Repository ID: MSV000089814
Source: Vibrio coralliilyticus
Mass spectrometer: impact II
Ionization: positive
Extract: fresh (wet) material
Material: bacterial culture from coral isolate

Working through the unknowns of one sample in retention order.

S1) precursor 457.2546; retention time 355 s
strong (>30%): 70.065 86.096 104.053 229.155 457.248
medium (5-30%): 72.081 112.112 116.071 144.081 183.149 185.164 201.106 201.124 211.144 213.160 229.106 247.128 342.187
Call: By mass alone: 144.081 C10H10N+, 116.071 C5H10NO2+, 112.112 C7H14N+, 86.096 C5H12N+, 72.081 C4H10N+, 70.065 C4H8N+. Formula: undetermined. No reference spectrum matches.

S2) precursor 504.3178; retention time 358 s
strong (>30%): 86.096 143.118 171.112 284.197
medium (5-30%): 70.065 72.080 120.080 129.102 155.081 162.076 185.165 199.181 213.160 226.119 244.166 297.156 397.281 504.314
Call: By mass alone: 162.076 C6H12NO4+, 155.081 C7H11N2O2+, 143.118 C7H15N2O+, 129.102 C6H13N2O+, 120.080 C8H10N+, 86.096 C5H12N+, 72.080 C4H10N+, 70.065 C4H8N+. Formula: undetermined. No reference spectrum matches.

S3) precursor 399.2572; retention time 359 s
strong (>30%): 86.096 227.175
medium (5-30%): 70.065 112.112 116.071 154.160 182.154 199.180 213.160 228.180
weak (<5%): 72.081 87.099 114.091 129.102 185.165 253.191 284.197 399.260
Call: By mass alone: 154.160 C10H20N+, 116.071 C5H10NO2+, 112.112 C7H14N+, 86.096 C5H12N+, 70.065 C4H8N+. Formula: undetermined. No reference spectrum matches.

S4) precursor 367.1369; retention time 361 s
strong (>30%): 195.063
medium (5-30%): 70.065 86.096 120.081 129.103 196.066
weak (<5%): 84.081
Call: By mass alone: 129.103 C6H13N2O+, 86.096 C5H12N+, 70.065 C4H8N+. Formula: undetermined. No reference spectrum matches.

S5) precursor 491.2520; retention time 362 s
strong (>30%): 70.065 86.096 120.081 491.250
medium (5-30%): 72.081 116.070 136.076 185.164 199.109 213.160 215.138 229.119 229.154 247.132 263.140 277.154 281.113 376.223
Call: By mass alone: 136.076 C8H10NO+, 120.081 C8H10N+, 116.070 C5H10NO2+, 86.096 C5H12N+, 72.081 C4H10N+, 70.065 C4H8N+. Formula: undetermined. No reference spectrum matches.

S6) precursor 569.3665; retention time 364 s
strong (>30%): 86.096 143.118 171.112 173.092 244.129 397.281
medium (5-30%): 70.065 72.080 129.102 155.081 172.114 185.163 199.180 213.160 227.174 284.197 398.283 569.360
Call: By mass alone: 173.092 C7H13N2O3+, 155.081 C7H11N2O2+, 143.118 C7H15N2O+, 129.102 C6H13N2O+, 86.096 C5H12N+, 72.080 C4H10N+, 70.065 C4H8N+. Candidate ion formulas, none certain: C27H49N6O7+ (97% of fragment height). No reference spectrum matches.

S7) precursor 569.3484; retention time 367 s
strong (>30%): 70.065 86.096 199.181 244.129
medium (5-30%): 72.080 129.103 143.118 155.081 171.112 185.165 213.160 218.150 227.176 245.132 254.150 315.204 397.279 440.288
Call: By mass alone: 171.112 C8H15N2O2+, 155.081 C7H11N2O2+, 143.118 C7H15N2O+, 86.096 C5H12N+, 72.080 C4H10N+, 70.065 C4H8N+. Formula: undetermined. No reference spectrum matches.

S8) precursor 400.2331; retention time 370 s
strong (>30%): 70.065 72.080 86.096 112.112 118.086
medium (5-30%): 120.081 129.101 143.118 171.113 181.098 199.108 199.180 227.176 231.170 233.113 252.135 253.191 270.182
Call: By mass alone: 171.113 C8H15N2O2+, 143.118 C7H15N2O+, 120.081 C8H10N+, 118.086 C5H12NO2+, 112.112 C7H14N+, 86.096 C5H12N+, 72.080 C4H10N+, 70.065 C4H8N+. Formula: undetermined. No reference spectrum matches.

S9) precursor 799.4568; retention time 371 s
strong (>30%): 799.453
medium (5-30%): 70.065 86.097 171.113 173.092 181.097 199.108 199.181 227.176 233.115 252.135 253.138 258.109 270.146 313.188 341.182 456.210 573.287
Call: By mass alone: 173.092 C7H13N2O3+, 171.113 C8H15N2O2+, 86.097 C5H12N+, 70.065 C4H8N+. Formula: undetermined. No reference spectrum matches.

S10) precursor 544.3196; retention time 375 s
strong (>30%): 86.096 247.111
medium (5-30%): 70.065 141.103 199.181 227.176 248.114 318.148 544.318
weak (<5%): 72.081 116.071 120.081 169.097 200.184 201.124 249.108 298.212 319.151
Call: By mass alone: 141.103 C7H13N2O+, 86.096 C5H12N+, 70.065 C4H8N+. Formula: undetermined. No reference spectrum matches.

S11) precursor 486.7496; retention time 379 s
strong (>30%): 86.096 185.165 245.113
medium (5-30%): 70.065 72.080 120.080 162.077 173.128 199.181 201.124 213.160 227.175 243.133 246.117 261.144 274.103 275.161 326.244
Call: By mass alone: 173.128 C8H17N2O2+, 120.080 C8H10N+, 86.096 C5H12N+, 72.080 C4H10N+, 70.065 C4H8N+. Formula: undetermined. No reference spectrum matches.

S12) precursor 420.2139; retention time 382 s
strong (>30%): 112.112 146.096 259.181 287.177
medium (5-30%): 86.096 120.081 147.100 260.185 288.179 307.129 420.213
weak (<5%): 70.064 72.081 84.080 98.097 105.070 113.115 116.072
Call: Ion formula probably C21H30N3O6+.
Annotated peaks: 84.080 = C5H10N+ | 86.096 = C5H12N+ | 112.112 = C7H14N+ | 120.081 = C8H10N+ | 146.096 = C10H12N+ | 259.181 = C16H23N2O+ | 307.129 = C15H19N2O5+ | 420.213 = C21H30N3O6+ precursor

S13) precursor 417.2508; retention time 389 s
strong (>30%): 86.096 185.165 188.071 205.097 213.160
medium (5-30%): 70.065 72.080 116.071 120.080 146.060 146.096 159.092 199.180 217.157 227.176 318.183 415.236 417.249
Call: Tentatively CCC(C)C(N)C(=O)NC(C(=O)NC(Cc1c[nH]c2ccccc12)C(=O)O)C(C)C or a related isomer (C22H32N4O4, [M+H]+). Likely class: Polypeptides.
Candidates for C22H32N4O4 [M+H]+, with the chance of each: CCC(C)C(N)C(=O)NC(C(=O)NC(Cc1c[nH]c2ccccc12)C(=O)O)C(C)C: 0.15 | CCC(C)C(NC(=O)C(N)C(C)C)C(=O)NC(Cc1c[nH]c2ccccc12)C(=O)O: 0.08 | CC(C)CC(N)C(=O)NC(C(=O)NC(Cc1c[nH]c2ccccc12)C(=O)O)C(C)C: 0.08 | other: 0.69
Annotated peaks: 70.065 = C4H8N+ | 72.080 = C4H10N+ | 86.096 = C5H12N+ | 116.071 = C5H10NO2+ | 120.080 = C8H10N+ | 146.060 = C9H8NO+ | 146.096 = C10H12N+ | 159.092 = C10H11N2+ | 185.165 = C10H21N2O+ | 188.071 = C11H10NO2+ | 199.180 = C11H23N2O+ | 205.097 = C11H13N2O2+ | 213.160 = C11H21N2O2+ | 227.176 = C12H23N2O2+ | 417.249 = C22H33N4O4+ precursor

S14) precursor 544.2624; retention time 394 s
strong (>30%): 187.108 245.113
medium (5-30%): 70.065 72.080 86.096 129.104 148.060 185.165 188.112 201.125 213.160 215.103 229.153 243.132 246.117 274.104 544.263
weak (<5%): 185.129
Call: By mass alone: 148.060 C5H10NO4+, 86.096 C5H12N+, 72.080 C4H10N+, 70.065 C4H8N+. Formula: undetermined. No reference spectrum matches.

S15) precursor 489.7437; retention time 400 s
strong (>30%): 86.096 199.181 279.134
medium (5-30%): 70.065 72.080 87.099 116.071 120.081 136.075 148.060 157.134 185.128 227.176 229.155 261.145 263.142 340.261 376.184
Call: By mass alone: 136.075 C8H10NO+, 120.081 C8H10N+, 116.071 C5H10NO2+, 86.096 C5H12N+, 72.080 C4H10N+, 70.065 C4H8N+. Formula: undetermined. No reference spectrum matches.

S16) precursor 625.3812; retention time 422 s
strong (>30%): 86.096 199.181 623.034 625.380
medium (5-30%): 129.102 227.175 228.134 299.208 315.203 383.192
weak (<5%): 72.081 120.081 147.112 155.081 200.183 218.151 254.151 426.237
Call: By mass alone: 147.112 C6H15N2O2+, 120.081 C8H10N+, 86.096 C5H12N+, 72.081 C4H10N+. Formula: undetermined. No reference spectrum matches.

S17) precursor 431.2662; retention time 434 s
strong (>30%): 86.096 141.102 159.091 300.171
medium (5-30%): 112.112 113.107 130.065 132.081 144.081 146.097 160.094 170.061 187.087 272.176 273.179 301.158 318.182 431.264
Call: Likely formula C23H34N4O4 ([M+H]+, ion C23H35N4O4+).
Candidates for C23H34N4O4 [M+H]+, with the chance of each: CCC(C)C(N)C(=O)NC(Cc1c[nH]c2ccccc12)C(=O)NC(C(=O)O)C(C)CC: 0.06 | CCC(C)C(NC(=O)C(Cc1c[nH]c2ccccc12)NC(=O)C(N)CC(C)C)C(=O)O: 0.04 | other: 0.90
Annotated peaks: 86.096 = C5H12N+ | 112.112 = C7H14N+ | 113.107 = C6H13N2+ | 130.065 = C9H8N+ | 132.081 = C9H10N+ | 141.102 = C7H13N2O+ | 144.081 = C10H10N+ | 146.097 = C10H12N+ | 159.091 = C10H11N2+ | 170.061 = C11H8NO+ | 187.087 = C11H11N2O+ | 272.176 = C16H22N3O+ | 300.171 = C17H22N3O2+ | 318.182 = C17H24N3O3+ | 431.264 = C23H35N4O4+ precursor

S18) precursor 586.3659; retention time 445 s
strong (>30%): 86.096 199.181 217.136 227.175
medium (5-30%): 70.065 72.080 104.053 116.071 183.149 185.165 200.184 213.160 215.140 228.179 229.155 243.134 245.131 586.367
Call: By mass alone: 116.071 C5H10NO2+, 86.096 C5H12N+, 72.080 C4H10N+, 70.065 C4H8N+. Formula: undetermined. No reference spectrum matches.

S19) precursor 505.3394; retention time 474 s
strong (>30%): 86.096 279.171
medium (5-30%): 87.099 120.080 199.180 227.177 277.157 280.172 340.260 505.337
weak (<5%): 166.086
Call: Tentatively CC(C)CC(N)C(=O)NC(CC(C)C)C(=O)NC(CC(C)C)C(=O)NC(Cc1ccccc1)C(=O)O or a related isomer (C27H44N4O5, [M+H]+). Likely class: Polypeptides.
Candidates for C27H44N4O5 [M+H]+, with the chance of each: CC(C)CC(N)C(=O)NC(CC(C)C)C(=O)NC(CC(C)C)C(=O)NC(Cc1ccccc1)C(=O)O: 0.15 | CCC(C)C(N)C(=O)NC(C(=O)NC(C(=O)NC(Cc1ccccc1)C(=O)O)C(C)CC)C(C)CC: 0.06 | other: 0.79
Annotated peaks: 86.096 = C5H12N+ | 120.080 = C8H10N+ | 166.086 = C9H12NO2+ | 199.180 = C11H23N2O+ | 277.157 = C18H19N3+• | 279.171 = C15H23N2O3+ | 340.260 = C18H34N3O3+ | 505.337 = C27H45N4O5+ precursor

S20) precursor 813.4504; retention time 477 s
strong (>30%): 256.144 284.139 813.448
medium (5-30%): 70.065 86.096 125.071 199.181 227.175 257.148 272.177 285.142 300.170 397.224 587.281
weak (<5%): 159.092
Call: By mass alone: 125.071 C6H9N2O+, 86.096 C5H12N+, 70.065 C4H8N+. Formula: undetermined. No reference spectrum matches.

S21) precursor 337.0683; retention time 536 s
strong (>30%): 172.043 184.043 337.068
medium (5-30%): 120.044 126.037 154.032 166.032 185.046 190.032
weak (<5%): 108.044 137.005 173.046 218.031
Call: Tentatively O=C1CC(O)C2CSC(C3CSC(c4ccccc4O)=N3)N12 (C15H16N2O3S2, [M+H]+).
Candidates for C15H16N2O3S2 [M+H]+, with the chance of each: O=C1CC(O)C2CSC(C3CSC(c4ccccc4O)=N3)N12: 0.56 | other: 0.44
Annotated peaks: 108.044 = C6H6NO+ | 120.044 = C7H6NO+ | 126.037 = C6H8NS+ | 137.005 = C7H5OS+ | 154.032 = C7H8NOS+ | 166.032 = C8H8NOS+ | 172.043 = C7H10NO2S+ | 184.043 = C8H10NO2S+ | 190.032 = C10H8NOS+ | 218.031 = C8H12NO2S2+ | 337.068 = C15H17N2O3S2+ precursor

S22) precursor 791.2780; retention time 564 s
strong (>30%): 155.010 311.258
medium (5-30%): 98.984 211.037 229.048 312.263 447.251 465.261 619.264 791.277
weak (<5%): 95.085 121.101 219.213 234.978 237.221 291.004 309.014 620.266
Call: Ion formula probably C28H58O19P3+.
Candidates for C28H57O19P3 [M+H]+, with the chance of each: CCCCCCC=CCCCCCCCC(=O)OCC(O)COP(=O)(O)OCC(O)COP(=O)(O)OCC(O)COP(=O)(O)OCC(O)CO (in silico): 0.11 | other: 0.89
Annotated peaks: 98.984 = H4O4P+ | 155.010 = C3H8O5P+ | 211.037 = C6H12O6P+ | 229.048 = C6H14O7P+ | 237.221 = C16H29O+ | 311.258 = C19H35O3+ | 447.251 = C22H40O7P+ | 619.264 = C25H49O13P2+ | 791.277 = C28H58O19P3+ precursor

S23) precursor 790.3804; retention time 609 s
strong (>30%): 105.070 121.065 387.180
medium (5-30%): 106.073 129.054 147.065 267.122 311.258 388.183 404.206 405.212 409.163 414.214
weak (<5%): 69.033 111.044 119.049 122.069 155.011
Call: By mass alone: 147.065 C6H11O4+, 129.054 C6H9O3+, 121.065 C8H9O+, 105.070 C8H9+. Formula: undetermined. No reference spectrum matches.

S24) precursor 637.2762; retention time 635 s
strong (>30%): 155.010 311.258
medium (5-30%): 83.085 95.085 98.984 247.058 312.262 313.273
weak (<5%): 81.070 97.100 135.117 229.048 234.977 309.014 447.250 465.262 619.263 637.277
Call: By mass alone: 95.085 C7H11+, 83.085 C6H11+. Formula: undetermined. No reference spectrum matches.

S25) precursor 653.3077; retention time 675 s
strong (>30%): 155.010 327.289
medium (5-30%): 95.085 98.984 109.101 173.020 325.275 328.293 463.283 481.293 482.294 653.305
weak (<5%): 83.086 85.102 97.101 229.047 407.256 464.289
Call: By mass alone: 109.101 C8H13+, 95.085 C7H11+. Formula: undetermined. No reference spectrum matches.
